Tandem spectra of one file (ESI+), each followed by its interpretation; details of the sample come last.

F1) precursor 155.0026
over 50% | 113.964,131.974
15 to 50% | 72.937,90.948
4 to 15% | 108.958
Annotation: Reads as inorganic or metal-containing ion. RT = 18.5 min

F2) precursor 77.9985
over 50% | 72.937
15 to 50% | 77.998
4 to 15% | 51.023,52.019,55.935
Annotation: Reads as inorganic or metal-containing ion. RT = 18.5 min

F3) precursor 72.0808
over 50% | 72.081 [C4H10N+ (precursor)]
15 to 50% | 55.055 [C4H7+ (NH3 lost)],57.058
Annotation: Likely formula C4H9N ([M+H]+, ion C4H10N+). RT = 18.5 min.
Structure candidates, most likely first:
  Pyrrolidine, C1CCNC1 as [M+H]+: 25%
  1-amino-2-methylpropan-2-ol, CC(C)(O)CN as [M+H-H2O]+: 5%
  not listed: 70%

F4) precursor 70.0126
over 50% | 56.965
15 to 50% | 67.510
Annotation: Reads as inorganic or metal-containing ion. A better scan would help confirm this. RT = 18.5 min

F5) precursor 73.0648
over 50% | 55.055 [C4H7+ (H2O lost)]
15 to 50% | 73.065 [C4H9O+ (precursor)]
Annotation: Likely formula C4H8O ([M+H]+, ion C4H9O+). RT = 18.5 min.
Structure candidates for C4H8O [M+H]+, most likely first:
  Butanone, CCC(C)=O: 41%
  2-methylpropanal, CC(C)C=O: 11%
  not listed: 48%

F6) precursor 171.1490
over 50% | 89.071 [C3H9N2O+ (C6H10 lost)],171.149 [C9H19N2O+ (precursor)]
15 to 50% | 72.044 [C3H6NO+ (C6H13N lost)]
4 to 15% | 83.085 [C6H11+ (C3H8N2O lost)],128.951,129.952,146.961,147.963,148.018
up to 4% | 130.008,147.945
Annotation: Likely formula C9H18N2O ([M+H]+, ion C9H19N2O+). A better scan would help confirm this. RT = 18.6 min.
Structure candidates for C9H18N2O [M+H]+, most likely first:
  3-Cyclohexyl-1,1-dimethylurea, CN(C)C(=O)NC1CCCCC1: 17%
  not listed: 83%

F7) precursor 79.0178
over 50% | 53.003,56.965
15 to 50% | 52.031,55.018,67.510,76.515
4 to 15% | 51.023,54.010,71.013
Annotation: Ion formula C5H3O+; adduct and structure open. May be an in-source fragment. RT = 18.6 min

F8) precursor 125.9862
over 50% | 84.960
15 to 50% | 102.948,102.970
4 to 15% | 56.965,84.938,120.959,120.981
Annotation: Reads as inorganic or metal-containing ion. RT = 18.6 min

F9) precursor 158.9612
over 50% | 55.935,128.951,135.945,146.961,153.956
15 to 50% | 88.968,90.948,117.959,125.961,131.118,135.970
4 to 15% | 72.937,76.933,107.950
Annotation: Reads as inorganic or metal-containing ion. RT = 18.6 min

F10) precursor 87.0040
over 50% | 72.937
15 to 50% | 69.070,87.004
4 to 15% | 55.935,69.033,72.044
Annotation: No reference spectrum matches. No confident formula. RT = 18.7 min

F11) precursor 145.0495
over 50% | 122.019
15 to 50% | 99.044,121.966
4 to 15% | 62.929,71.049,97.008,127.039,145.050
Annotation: Ion formula C6H9O4+; adduct and structure open. Some main peaks are unassigned, so the spectrum may be mixed. RT = 18.7 min

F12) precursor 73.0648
over 50% | 55.055 [C4H7+ (H2O lost)]
15 to 50% | 73.065 [C4H9O+ (precursor)]
Annotation: Likely formula C4H8O ([M+H]+, ion C4H9O+). RT = 18.7 min.
Structure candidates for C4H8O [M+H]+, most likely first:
  Butanal, CCCC=O: 18%
  2-methylpropanal, CC(C)C=O: 9%
  Butanone, CCC(C)=O: 7%
  Cyclobutanol, OC1CCC1: 5%
  Tetrahydrofuran, C1CCOC1: 3%
  not listed: 58%

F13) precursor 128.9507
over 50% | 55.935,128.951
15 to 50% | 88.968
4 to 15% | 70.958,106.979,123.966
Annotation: Reads as inorganic or metal-containing ion. RT = 18.7 min

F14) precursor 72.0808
over 50% | 55.055 [C4H7+ (NH3 lost)],72.081 [C4H10N+ (precursor)]
15 to 50% | 57.058
Annotation: Likely formula C4H9N ([M+H]+, ion C4H10N+). RT = 18.7 min.
Structure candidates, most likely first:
  Pyrrolidine, C1CCNC1 as [M+H]+: 25%
  1-amino-2-methylpropan-2-ol, CC(C)(O)CN as [M+H-H2O]+: 5%
  not listed: 70%

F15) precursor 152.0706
over 50% | 110.060 [C6H8NO+ (C2H2O lost)],152.071 [C8H10NO2+ (precursor)]
4 to 15% | 92.900,107.960,129.021
up to 4% | 107.050 [C7H7O+ (CH3NO lost)],111.044 [C6H7O2+ (C2H3N lost)],134.060 [C8H8NO+ (H2O lost)],146.983
Annotation: Likely Acetaminophen, CC(=O)Nc1ccc(O)cc1 or a close isomer (C8H9NO2, [M+H]+). RT = 18.7 min.
Structure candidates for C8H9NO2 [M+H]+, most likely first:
  Acetaminophen, CC(=O)Nc1ccc(O)cc1: 44%
  not listed: 56%

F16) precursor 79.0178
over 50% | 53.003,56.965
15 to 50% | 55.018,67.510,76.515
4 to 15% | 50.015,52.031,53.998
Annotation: Ion formula C5H3O+; adduct and structure open. May be an in-source fragment. RT = 18.7 min

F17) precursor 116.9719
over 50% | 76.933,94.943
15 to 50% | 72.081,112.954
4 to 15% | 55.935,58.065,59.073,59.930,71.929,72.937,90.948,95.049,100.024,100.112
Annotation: Reads as inorganic or metal-containing ion. RT = 18.7 min

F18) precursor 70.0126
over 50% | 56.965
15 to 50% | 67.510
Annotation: Reads as inorganic or metal-containing ion. A better scan would help confirm this. RT = 18.8 min

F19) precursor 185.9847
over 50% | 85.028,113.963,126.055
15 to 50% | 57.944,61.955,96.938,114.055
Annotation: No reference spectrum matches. No confident formula. RT = 18.8 min

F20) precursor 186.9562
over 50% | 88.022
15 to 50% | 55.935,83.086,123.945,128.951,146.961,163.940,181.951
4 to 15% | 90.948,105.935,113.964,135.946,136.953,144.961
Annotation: Reads as inorganic or metal-containing ion. RT = 18.8 min

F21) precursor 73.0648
over 50% | 55.055 [C4H7+ (H2O lost)]
15 to 50% | 73.065 [C4H9O+ (precursor)]
Annotation: Likely formula C4H8O ([M+H]+, ion C4H9O+). RT = 18.8 min.
Structure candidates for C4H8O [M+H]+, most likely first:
  Butanal, CCCC=O: 18%
  2-methylpropanal, CC(C)C=O: 9%
  Butanone, CCC(C)=O: 7%
  Cyclobutanol, OC1CCC1: 5%
  Tetrahydrofuran, C1CCOC1: 3%
  not listed: 58%

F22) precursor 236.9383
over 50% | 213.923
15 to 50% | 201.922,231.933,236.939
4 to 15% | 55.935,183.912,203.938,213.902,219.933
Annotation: Reads as inorganic or metal-containing ion. RT = 18.8 min

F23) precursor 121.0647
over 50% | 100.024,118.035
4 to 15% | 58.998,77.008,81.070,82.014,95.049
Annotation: Tentative composition C8H9O+. Some main peaks are unassigned, so the spectrum may be mixed. RT = 18.8 min

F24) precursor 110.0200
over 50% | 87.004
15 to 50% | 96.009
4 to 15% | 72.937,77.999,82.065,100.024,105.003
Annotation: Likely magnesium adduct ion: MgC2H4N3O+. RT = 18.8 min

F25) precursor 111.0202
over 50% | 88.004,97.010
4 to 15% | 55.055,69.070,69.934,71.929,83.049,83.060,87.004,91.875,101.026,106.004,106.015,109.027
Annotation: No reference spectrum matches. No confident formula. RT = 18.8 min

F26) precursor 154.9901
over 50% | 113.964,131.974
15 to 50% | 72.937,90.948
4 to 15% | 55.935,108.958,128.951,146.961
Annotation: Reads as inorganic or metal-containing ion. RT = 18.8 min

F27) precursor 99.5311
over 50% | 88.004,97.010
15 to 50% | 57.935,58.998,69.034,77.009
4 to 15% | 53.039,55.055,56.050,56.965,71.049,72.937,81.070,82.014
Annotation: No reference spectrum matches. No confident formula. RT = 18.8 min

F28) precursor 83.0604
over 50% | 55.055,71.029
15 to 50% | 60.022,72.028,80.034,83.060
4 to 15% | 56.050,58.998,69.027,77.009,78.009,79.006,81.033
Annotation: Likely formula C4H6N2 ([M+H]+, ion C4H7N2+). Some main peaks are unassigned, so the spectrum may be mixed. RT = 18.8 min

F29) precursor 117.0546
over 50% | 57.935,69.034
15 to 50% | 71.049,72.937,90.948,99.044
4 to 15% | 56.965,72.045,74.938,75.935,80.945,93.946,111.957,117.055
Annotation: Likely formula C5H8O3 ([M+H]+, ion C5H9O3+). RT = 18.8 min

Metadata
Organism or sample type: Homo sapiens
Method: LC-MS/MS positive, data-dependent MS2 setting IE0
Material: breast milk
Project: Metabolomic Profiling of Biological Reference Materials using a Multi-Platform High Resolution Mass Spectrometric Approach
